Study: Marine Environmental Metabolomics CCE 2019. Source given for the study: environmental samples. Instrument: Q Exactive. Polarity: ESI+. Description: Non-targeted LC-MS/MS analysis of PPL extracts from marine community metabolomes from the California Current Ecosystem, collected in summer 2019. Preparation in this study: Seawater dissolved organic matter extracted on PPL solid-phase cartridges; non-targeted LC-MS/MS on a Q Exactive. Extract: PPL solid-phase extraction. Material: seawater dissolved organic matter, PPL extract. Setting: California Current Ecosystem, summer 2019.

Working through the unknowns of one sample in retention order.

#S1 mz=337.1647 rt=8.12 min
337.1646:100 C18H25O6+ (precursor) | 319.1906:80 | 237.1103:77 | 319.1536:67 | 153.0548:60 C8H9O3+ | 83.0497:58 C5H7O+ | 301.1433:55 C18H21O4+ (2 H2O lost) | 301.1804:50 | 273.1489:49 C17H21O3+ (CH2O2 + H2O lost) | 107.0861:45 C8H11+ | 193.1223:45 C12H17O2+ | 273.1839:44 | 189.1270:44 C13H17O+ | 145.1012:43 | 219.1022:41 C13H15O3+ | 119.0858:41 C9H11+ | 135.0803:40 C9H11O+ | 95.0860:39 C7H11+
Composition C18H25O6+; not identified further. Confidence 0.98.

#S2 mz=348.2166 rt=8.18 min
313.1791:100 | 331.1911:41 C20H27O4+ (NH3 lost) | 229.1223:30 C15H17O2+ | 295.1693:28 C20H23O2+ (2 H2O + NH3 lost) | 331.1537:20 | 271.1698:18 C18H23O2+ (C2H7NO2 lost) | 177.0908:15 C11H13O2+ | 187.1118:15 C13H15O+ | 313.1442:14 | 285.1490:12 C18H21O3+ (C2H9NO lost) | 267.1734:12 | 135.0806:11 C9H11O+ | 285.1851:11 C19H25O2+ (CH5NO2 lost) | 330.1754:9 | 189.1278:9 C13H17O+ | 253.1584:9 | 348.2187:8 C20H30NO4+ (precursor) | 154.1228:8 C9H16NO+
Ion C20H30NO4+, likely [M+NH4]+ of C20H26O4; structure open. Confidence 0.91.

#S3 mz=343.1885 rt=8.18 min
98.9846:100 H4O4P+ | 243.0993:90 C8H20O6P+ | 143.0104:75 C2H8O5P+ | 343.1904:72 C14H32O7P+ (precursor) | 83.0862:44 C6H11+ | 101.0965:41 C6H13O+ | 124.9999:33 C2H6O4P+ | 199.0732:26 C6H16O5P+ | 93.0704:19 C7H9+ | 325.1805:19 | 325.1441:18 | 119.0859:13 C9H11+ | 107.0858:13 C8H11+ | 89.0603:12 C4H9O2+ | 297.1493:12 | 297.1858:11 | 105.0702:11 C8H9+ | 161.0958:11 C11H13O+
Tentatively bis(2-butoxyethyl) 2-hydroxyethyl phosphate, CCCCOCCOP(=O)(OCCO)OCCOCCCC or a related isomer (C14H31O7P, [M+H]+). Confidence 0.51.
Structure candidates for C14H31O7P [M+H]+, most likely first: 23% bis(2-butoxyethyl) 2-hydroxyethyl phosphate, CCCCOCCOP(=O)(OCCO)OCCOCCCC; 77% something else

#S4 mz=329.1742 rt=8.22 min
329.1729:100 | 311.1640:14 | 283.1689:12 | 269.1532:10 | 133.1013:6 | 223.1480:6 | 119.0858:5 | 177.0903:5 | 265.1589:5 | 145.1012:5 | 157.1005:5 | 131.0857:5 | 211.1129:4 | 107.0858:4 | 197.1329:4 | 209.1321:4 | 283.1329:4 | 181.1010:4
Neutral losses: H2O to 311.1640, CH2O2 to 283.1689, C2H4O2 to 269.1532, CH2O2 + H2O to 265.1589. Small ions: 131.0857 C10H11+, 119.0858 C9H11+, 107.0858 C8H11+.

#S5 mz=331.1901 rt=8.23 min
331.1903:100 C20H27O4+ (precursor) | 277.2391:72 | 313.1800:51 C20H25O3+ (H2O lost) | 295.2473:50 | 295.2241:35 | 285.1852:33 C19H25O2+ (CH2O2 lost) | 95.0860:32 C7H11+ | 107.0859:29 C8H11+ | 113.0965:26 C7H13O+ | 313.1436:26 | 121.1014:25 C9H13+ | 185.1174:24 C10H17O3+ | 287.0486:23 | 81.0705:23 C6H9+ | 85.1017:22 C6H13+ | 295.1695:22 C20H23O2+ (2 H2O lost) | 171.1167:22 C13H15+ | 119.0857:20 C9H11+
Composition C20H27O4+; not identified further. Confidence 1.00.

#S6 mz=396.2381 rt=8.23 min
361.2019:100 C21H29O5+ (H2O + NH3 lost) | 83.0498:100 C5H7O+ | 361.1636:97 | 333.1695:93 C19H25O5+ (C2H9NO lost) | 165.0912:83 C10H13O2+ | 379.1740:80 | 287.1647:73 C18H23O3+ | 343.1910:61 C21H27O4+ (2 H2O + NH3 lost) | 315.1960:56 C20H27O3+ (CH7NO3 lost) | 379.2128:49 C21H31O6+ (NH3 lost) | 107.0859:46 C8H11+ | 95.0496:45 C6H7O+ | 95.0860:45 C7H11+ | 121.1014:43 C9H13+ | 315.1590:42 C19H23O4+ (C2H11NO2 lost) | 123.0807:37 C8H11O+ | 163.1113:35 C11H15O+ | 333.2062:35 C20H29O4+ (CH5NO2 lost)
Ion C21H34NO6+, likely [M+NH4]+ of C21H30O6; structure open. Confidence 0.89.

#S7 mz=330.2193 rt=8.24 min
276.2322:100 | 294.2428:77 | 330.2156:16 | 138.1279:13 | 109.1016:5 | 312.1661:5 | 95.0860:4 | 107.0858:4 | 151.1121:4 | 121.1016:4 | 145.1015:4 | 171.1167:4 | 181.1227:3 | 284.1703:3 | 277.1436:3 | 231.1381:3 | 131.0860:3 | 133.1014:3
Neutral losses: HCl to 294.2428. Small ions: 138.1279 C9H16N+, 109.1016 C8H13+.

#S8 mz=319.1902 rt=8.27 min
319.1911:100 C19H27O4+ (precursor) | 301.1436:68 | 301.1801:68 C19H25O3+ (H2O lost) | 273.1493:45 C17H21O3+ (C2H6O lost) | 273.1850:41 C18H25O2+ (CH2O2 lost) | 255.1379:38 C17H19O2+ (C2H8O2 lost) | 259.1333:34 C16H19O3+ (C3H8O lost) | 241.1222:33 C16H17O2+ (C3H10O2 lost) | 171.1165:32 C13H15+ | 283.1335:31 | 157.1010:31 | 259.1684:29 | 213.1277:29 C15H17O+ | 145.1010:29 | 255.1746:29 C18H23O+ (CH2O2 + H2O lost) | 185.1327:29 C14H17+ | 159.1168:28 C12H15+ | 227.1427:28 C16H19O+ (C3H8O3 lost)
Composition C19H27O4+; not identified further. Confidence 1.00.

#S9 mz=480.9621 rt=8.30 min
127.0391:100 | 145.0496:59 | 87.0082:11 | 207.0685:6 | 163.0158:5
Small ions: 127.0391 C6H7O3+, 87.0082 C3H3O3+.

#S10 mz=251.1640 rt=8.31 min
251.1640:100 C15H23O3+ (precursor) | 233.1535:39 C15H21O2+ (H2O lost) | 205.1588:25 C14H21O+ (CH2O2 lost) | 191.1065:22 C12H15O2+ (C3H8O lost) | 205.1222:22 C13H17O2+ (C2H6O lost) | 233.1168:22 | 191.1431:21 C13H19O+ (C2H4O2 lost) | 175.1119:21 C12H15O+ (C3H8O2 lost) | 147.1169:21 C11H15+ | 145.1013:19 | 187.1481:18 C14H19+ (CH2O2 + H2O lost) | 121.1014:16 C9H13+ | 123.0806:16 C8H11O+ | 173.1327:16 C13H17+ (C2H6O3 lost) | 215.1432:16 C15H19O+ (2 H2O lost) | 105.0702:15 C8H9+ | 119.0858:15 C9H11+ | 107.0860:14 C8H11+
Ion C15H23O3+, likely [M+H]+ of C15H22O3; structure open. Confidence 0.89.

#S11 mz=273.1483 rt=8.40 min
273.1487:100 C17H21O3+ (precursor) | 196.1414:64 | 255.1379:61 C17H19O2+ (H2O lost) | 256.1622:44 | 227.1429:40 C16H19O+ (CH2O2 lost) | 145.1013:30 | 199.0755:29 C13H11O2+ (C4H10O lost) | 213.1270:27 C15H17O+ (C2H4O2 lost) | 213.0911:25 C14H13O2+ (C3H8O lost) | 171.1169:24 C13H15+ | 185.1326:21 C14H17+ (C3H4O3 lost) | 209.1325:20 C16H17+ (CH2O2 + H2O lost) | 157.1009:19 | 227.1069:19 C15H15O2+ (C2H6O lost) | 173.0962:19 C12H13O+ | 255.1000:19 | 199.1122:16 C14H15O+ (C3H6O2 lost) | 159.0805:15 C11H11O+
Composition C17H21O3+; not identified further. This ion alone may not settle the call. Confidence 0.93.

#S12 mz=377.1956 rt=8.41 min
359.1847:100 | 341.1745:91 | 377.1962:83 C21H29O6+ (precursor) | 299.1638:41 | 313.1798:40 C20H25O3+ (CH2O2 + H2O lost) | 271.1699:21 C18H23O2+ | 119.0858:20 C9H11+ | 281.1536:20 C19H21O2+ (C2H8O4 lost) | 107.0859:20 C8H11+ | 95.0860:20 C7H11+ | 171.1168:19 C13H15+ | 133.1012:18 | 145.1015:18 | 121.1012:18 C9H13+ | 331.1906:18 C20H27O4+ (CH2O2 lost) | 93.0704:17 C7H9+ | 81.0705:17 C6H9+ | 295.1693:17 C20H23O2+ (CH6O4 lost)
Ion C21H29O6+, likely [M+H]+ of C21H28O6; structure open. Class: Prenol lipids. Confidence 0.90.

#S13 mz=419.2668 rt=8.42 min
260.2369:100 | 95.0861:64 C7H11+ | 107.0860:54 C8H11+ | 401.1927:53 | 119.0858:46 C9H11+ | 81.0705:45 C6H9+ | 121.1015:43 C9H13+ | 109.1012:43 C8H13+ | 301.9001:41 | 159.1171:41 C12H15+ | 157.1017:40 | 133.1012:40 | 145.1011:39 | 93.0704:37 C7H9+ | 131.0858:34 C10H11+ | 105.0702:32 C8H9+ | 135.0809:32 C9H11O+ | 109.0652:31 C7H9O+
Ion C20H40N2O5P+, likely [M+H]+ of C20H39N2O5P; structure open. Class: Organic phosphoric acids and derivatives. A better scan would help confirm this. Confidence 0.85.
Structure candidates for C20H39N2O5P [M+H]+, most likely first: 14% CCCCCCCC=CC=CCCC=CC(O)C(N)COP(=O)(O)OCCN (in silico); 86% something else

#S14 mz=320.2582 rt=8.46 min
320.2584:100 C20H34NO2+ (precursor) | 156.1384:62 C9H18NO+ | 303.1597:24 | 285.1490:13 | 257.1540:11 | 284.2368:7 | 114.0917:6 C6H12NO+ | 98.0969:6 C6H12N+ | 243.1385:5 | 239.1437:4 | 175.1121:4 C12H15O+ | 138.1281:4 C9H16N+ | 157.1015:4 | 303.1952:3 | 302.1810:3 | 115.0992:3 | 91.0546:3 C7H7+ | 159.1163:3
Ion C20H34NO2+, likely [M+H]+ of C20H33NO2; structure open. Confidence 0.87.

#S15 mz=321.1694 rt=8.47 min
321.1699:100 C18H25O5+ (precursor) | 303.1592:84 C18H23O4+ (H2O lost) | 257.1536:55 C17H21O2+ (CH2O2 + H2O lost) | 275.1646:49 C17H23O3+ (CH2O2 lost) | 303.1958:41 | 215.1431:39 C15H19O+ | 285.1489:38 C18H21O3+ (2 H2O lost) | 261.1483:37 C16H21O3+ (C2H4O2 lost) | 243.1383:37 C16H19O2+ (C2H6O3 lost) | 145.1012:34 | 159.1170:33 C12H15+ | 157.1012:32 | 107.0860:31 C8H11+ | 304.1628:31 | 285.1852:30 | 109.0649:29 C7H9O+ | 133.1014:28 | 119.0861:27 C9H11+
Ion C18H25O5+, likely [M+H]+ of C18H24O5; structure open. Confidence 0.90.

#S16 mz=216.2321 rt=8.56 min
198.2217:100 C13H28N+ (H2O lost) | 83.0861:15 C6H11+ | 97.1017:11 C7H13+ | 216.2323:7 C13H30NO+ (precursor)
Tentatively the lipid SPB 13:0;O (C13H29NO, [M+H]+). Confidence 0.59.

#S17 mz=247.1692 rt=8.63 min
124.0872:100 | 247.1701:54 C16H23O2+ (precursor) | 201.1272:33 C14H17O+ (C2H6O lost) | 229.1224:32 | 159.1170:29 C12H15+ (C4H8O2 lost) | 187.1118:29 C13H15O+ (C3H8O lost) | 145.1013:27 | 229.1583:20 C16H21O+ (H2O lost) | 173.1328:19 C13H17+ (C3H6O2 lost) | 205.1219:19 C13H17O2+ (C3H6 lost) | 115.0757:19 C6H11O2+ | 131.0856:18 C10H11+ | 187.1485:18 C14H19+ (C2H4O2 lost) | 173.0960:17 C12H13O+ (C4H10O lost) | 105.0701:16 C8H9+ | 119.0857:16 C9H11+ | 133.1013:16 | 189.1284:15 C13H17O+ (C3H6O lost)
Composition C16H23O2+; not identified further. Confidence 1.00.

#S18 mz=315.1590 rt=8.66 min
315.1592:100 C19H23O4+ (precursor) | 297.1855:19 | 297.1492:19 C19H21O3+ (H2O lost) | 269.1542:16 C18H21O2+ (CH2O2 lost) | 145.1012:10 | 171.1167:10 C13H15+ | 255.1377:10 C17H19O2+ (C2H4O2 lost) | 107.0860:9 C8H11+ | 95.0496:9 C6H7O+ | 209.1333:9 C16H17+ | 159.1168:9 C12H15+ | 119.0857:9 C9H11+ | 157.1012:9 | 133.1012:9 | 213.1267:8 | 241.1225:8 C16H17O2+ (C3H6O2 lost) | 143.0856:8 C11H11+ | 195.1174:7 C15H15+
Composition C19H23O4+; not identified further. Confidence 1.00.

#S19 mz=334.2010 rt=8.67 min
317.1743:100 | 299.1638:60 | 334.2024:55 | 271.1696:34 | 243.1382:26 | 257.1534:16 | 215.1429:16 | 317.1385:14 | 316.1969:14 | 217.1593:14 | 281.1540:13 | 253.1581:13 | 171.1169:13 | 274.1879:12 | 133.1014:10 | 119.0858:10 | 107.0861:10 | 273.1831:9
Ion C19H28NO4+, likely [M+NH4]+ of C19H24O4; structure open.

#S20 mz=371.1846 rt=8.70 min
371.1841:100 C22H27O5+ (precursor) | 353.1738:16 | 159.1171:14 C12H15+ | 107.0859:13 C8H11+ | 325.1801:13 C21H25O3+ (CH2O2 lost) | 93.0704:12 C7H9+ | 145.1017:12 | 353.2130:12 | 133.1011:11 | 95.0858:10 C7H11+ | 81.0705:10 C6H9+ | 157.1017:10 | 119.0860:10 C9H11+ | 171.1172:10 C13H15+ | 109.1016:9 C8H13+ | 311.1640:9 C20H23O3+ (C2H4O2 lost) | 121.1017:9 C9H13+ | 211.1117:9 C15H15O+
Best ion formula, uncertain: C22H27O5+. Confidence 0.88.

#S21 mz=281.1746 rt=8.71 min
263.1642:100 C16H23O3+ (H2O lost) | 281.1751:33 C16H25O4+ (precursor) | 235.1689:21 | 223.1120:8 | 237.1273:5 | 235.1482:5 | 253.1590:3 | 207.1172:3 | 239.1426:3
Ion C16H25O4+, likely [M+H]+ of C16H24O4; structure open. Confidence 0.89.

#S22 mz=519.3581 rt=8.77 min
475.3685:100 C32H47N2O+ (CO2 lost) | 519.3585:49 C33H47N2O3+ (precursor) | 214.1594:16 C15H20N+ | 229.1824:10 | 256.2060:7 C18H26N+ | 119.0860:7 C9H11+ | 107.0861:7 C8H11+ | 324.2700:6 C23H34N+ | 95.0862:6 C7H11+ | 121.1016:6 C9H13+ | 109.0655:6 C7H9O+ | 133.1010:5 | 105.0706:5 C8H9+ | 135.0806:5 C9H11O+ | 109.1016:5 C8H13+ | 189.1271:5 C13H17O+ | 175.1128:4 C12H15O+ | 81.0705:4 C6H9+
Best ion formula, uncertain: C33H47N2O3+. A better scan would help confirm this. Confidence 0.71.

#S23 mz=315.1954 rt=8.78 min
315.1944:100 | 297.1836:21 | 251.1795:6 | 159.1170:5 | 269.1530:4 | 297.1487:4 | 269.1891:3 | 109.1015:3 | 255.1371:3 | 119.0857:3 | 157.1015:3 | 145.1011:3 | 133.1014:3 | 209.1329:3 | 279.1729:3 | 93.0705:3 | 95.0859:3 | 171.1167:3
Neutral losses: CH2O2 + H2O to 251.1795. Small ions: 159.1170 C12H15+, 119.0857 C9H11+, 109.1015 C8H13+, 95.0859 C7H11+, 93.0705 C7H9+.

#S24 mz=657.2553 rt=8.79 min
267.1126:100 C16H15N2O2+ | 254.1050:18 C15H14N2O2+• | 285.1236:16 C16H17N2O3+ | 239.1174:14 | 212.1073:13 C14H14NO+ | 339.0966:11 C15H17NO8+• | 95.0861:9 C7H11+ | 284.1153:8 | 161.0958:7 C11H13O+ | 657.2557:7 C35H37N4O9+ (precursor) | 241.1349:7 C15H17N2O+ | 95.0499:7 C6H7O+ | 121.0657:6 C8H9O+ | 145.1011:6 | 420.1891:6 | 123.0805:6 C8H11O+ | 109.1007:6 C8H13+ | 403.8492:6
Ion C35H37N4O9+, likely [M+H]+ of C35H36N4O9; structure open. Confidence 0.87.

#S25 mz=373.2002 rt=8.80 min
373.1998:100 C22H29O5+ (precursor) | 355.1898:26 | 309.1848:14 C21H25O2+ (CH2O2 + H2O lost) | 337.1805:13 C22H25O3+ (2 H2O lost) | 105.0702:12 C8H9+ | 119.0859:12 C9H11+ | 133.1014:12 | 173.0964:11 C12H13O+ | 327.1963:11 C21H27O3+ (CH2O2 lost) | 107.0860:11 C8H11+ | 157.1010:10 | 81.0706:10 C6H9+ | 145.1010:10 | 93.0703:10 C7H9+ | 121.0651:10 C8H9O+ | 355.1531:9 | 313.1803:9 C20H25O3+ (C2H4O2 lost) | 187.1121:8 C13H15O+
Composition C22H29O5+; not identified further. Confidence 0.99.
